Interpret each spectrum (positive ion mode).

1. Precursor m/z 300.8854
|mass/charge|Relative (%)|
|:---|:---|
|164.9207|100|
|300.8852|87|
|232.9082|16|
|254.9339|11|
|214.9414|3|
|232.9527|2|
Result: Likely inorganic or metal-containing ion. Retention 42 s.

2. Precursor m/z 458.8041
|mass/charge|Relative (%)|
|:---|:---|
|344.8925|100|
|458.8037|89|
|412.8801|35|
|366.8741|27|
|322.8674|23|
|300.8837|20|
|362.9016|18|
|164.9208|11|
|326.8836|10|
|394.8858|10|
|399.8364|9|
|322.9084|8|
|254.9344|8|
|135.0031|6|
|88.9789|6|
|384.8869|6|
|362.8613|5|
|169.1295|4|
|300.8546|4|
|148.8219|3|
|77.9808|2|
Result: Likely inorganic or metal-containing ion. Retention 45 s.

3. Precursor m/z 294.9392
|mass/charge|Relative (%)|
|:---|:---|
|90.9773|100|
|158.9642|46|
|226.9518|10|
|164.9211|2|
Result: Likely inorganic or metal-containing ion. Retention 45 s.

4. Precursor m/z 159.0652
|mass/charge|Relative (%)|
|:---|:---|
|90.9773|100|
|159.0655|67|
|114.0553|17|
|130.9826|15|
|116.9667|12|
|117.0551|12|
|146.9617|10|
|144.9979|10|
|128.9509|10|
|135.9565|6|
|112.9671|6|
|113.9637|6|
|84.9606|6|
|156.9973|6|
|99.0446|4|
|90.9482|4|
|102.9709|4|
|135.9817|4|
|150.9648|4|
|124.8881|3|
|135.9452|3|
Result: Composition C7H11O4+; not identified further. A better scan would help confirm this. Much of the strong signal is not assigned to this ion. Retention 52 s.

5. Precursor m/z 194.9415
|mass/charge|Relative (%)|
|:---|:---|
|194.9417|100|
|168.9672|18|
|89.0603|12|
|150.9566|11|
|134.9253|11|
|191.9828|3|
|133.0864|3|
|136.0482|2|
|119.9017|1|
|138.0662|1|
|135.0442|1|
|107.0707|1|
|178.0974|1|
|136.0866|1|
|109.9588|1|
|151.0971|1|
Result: Unknown. Retention 54 s.

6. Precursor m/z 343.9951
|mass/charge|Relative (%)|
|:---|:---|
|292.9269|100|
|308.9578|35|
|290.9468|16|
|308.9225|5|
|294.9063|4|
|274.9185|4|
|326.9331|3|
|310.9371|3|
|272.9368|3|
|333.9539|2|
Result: Likely inorganic or metal-containing ion. Retention 55 s.

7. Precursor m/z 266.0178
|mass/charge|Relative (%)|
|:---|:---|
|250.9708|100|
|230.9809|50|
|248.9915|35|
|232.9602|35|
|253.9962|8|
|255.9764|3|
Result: Likely inorganic or metal-containing ion. Retention 55 s.

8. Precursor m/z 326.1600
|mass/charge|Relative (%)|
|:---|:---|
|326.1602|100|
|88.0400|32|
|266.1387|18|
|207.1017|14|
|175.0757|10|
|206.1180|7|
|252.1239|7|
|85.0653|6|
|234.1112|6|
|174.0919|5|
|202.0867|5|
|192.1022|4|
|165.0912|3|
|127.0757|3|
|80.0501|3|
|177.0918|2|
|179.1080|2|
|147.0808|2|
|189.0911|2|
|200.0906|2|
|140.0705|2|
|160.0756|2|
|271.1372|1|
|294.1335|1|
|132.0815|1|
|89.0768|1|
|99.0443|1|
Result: Ion C16H24NO6+, likely [M+H]+ of C16H23NO6; structure open. Retention 221 s.
Fragment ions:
- 80.0501 C5H6N+
- 85.0653 C5H9O+
- 88.0400 C3H6NO2+
- 127.0757 C7H11O2+
- 132.0815 C9H10N+
- 140.0705 C7H10NO2+
- 147.0808 C10H11O+
- 160.0756 C10H10NO+
- 165.0912 C10H13O2+
- 174.0919 C11H12NO+
- 175.0757 C11H11O2+
- 177.0918 C11H13O2+
- 179.1080 C11H15O2+
- 189.0911 C12H13O2+
- 192.1022 C11H14NO2+
- 206.1180 C12H16NO2+
- 207.1017 C12H15O3+
- 252.1239 C13H18NO4+ loss of C3H6O2
- 266.1387 C14H20NO4+ loss of C2H4O2
- 294.1335 C15H20NO5+ loss of CH4O
- 326.1602 precursor

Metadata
Source given for the study: environmental samples
MS platform: Q Exactive
Setting: surface seawater, pier
Method: acidic mobile phase
Material: seawater dissolved organic matter
Study: 2D-DOM I
